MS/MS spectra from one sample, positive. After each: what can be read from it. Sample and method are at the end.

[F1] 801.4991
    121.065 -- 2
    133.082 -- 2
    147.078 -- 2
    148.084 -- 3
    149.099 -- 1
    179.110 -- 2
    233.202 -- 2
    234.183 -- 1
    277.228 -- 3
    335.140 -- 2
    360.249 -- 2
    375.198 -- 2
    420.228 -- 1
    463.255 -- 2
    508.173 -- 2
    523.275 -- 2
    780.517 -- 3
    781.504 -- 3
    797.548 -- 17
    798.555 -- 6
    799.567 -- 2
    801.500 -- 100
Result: Ion formula C40H74NaO14+; adduct and structure open. Another ion of the same compound would help confirm this. RT = 7.4 min

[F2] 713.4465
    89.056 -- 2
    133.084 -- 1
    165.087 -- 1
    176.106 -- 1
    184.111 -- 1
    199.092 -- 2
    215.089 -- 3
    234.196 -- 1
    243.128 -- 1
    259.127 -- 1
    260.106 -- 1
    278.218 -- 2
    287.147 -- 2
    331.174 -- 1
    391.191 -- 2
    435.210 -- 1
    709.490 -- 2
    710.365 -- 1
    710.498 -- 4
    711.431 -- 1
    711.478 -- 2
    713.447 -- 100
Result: Tentative composition C36H66NaO12+. Another ion of the same compound would help confirm this. RT = 10.3 min

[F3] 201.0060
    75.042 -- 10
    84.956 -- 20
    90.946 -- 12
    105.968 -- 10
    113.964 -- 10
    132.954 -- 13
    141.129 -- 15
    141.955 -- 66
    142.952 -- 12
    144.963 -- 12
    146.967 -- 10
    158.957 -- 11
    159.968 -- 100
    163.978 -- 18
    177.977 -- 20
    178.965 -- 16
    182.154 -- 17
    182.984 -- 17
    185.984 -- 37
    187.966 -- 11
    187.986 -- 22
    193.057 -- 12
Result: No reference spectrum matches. No formula scored well. Precursor loses C3H6 to 158.957. Small ions: 75.042 C3H7O2+. RT = 14.8 min

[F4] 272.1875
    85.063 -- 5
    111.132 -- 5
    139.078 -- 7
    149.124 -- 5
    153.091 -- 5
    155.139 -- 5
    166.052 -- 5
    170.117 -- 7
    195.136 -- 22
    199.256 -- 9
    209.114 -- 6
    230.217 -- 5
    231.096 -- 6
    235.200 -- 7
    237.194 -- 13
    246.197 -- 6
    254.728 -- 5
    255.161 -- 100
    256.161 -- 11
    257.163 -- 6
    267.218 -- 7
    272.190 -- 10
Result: Tentative composition C14H26NO4+. This scan alone may not settle the call. RT = 4.9 min

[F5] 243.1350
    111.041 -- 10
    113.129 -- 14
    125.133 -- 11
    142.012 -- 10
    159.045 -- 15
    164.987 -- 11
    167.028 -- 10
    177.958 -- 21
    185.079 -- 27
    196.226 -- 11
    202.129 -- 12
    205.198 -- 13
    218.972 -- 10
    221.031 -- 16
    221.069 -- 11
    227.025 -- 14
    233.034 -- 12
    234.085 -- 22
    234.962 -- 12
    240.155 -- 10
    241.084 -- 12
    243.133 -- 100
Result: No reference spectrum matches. No formula scored well. Small ions: 142.012 C5H4NO4+, 125.133 C9H17+. RT = 6.9 min

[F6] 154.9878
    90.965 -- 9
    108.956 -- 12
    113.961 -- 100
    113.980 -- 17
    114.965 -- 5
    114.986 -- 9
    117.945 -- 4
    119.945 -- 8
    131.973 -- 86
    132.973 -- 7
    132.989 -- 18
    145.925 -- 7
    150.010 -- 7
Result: Likely inorganic or metal-containing ion. RT = 14.9 min

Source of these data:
Mass spectrometer: maXis 4G
Run type: blank
Data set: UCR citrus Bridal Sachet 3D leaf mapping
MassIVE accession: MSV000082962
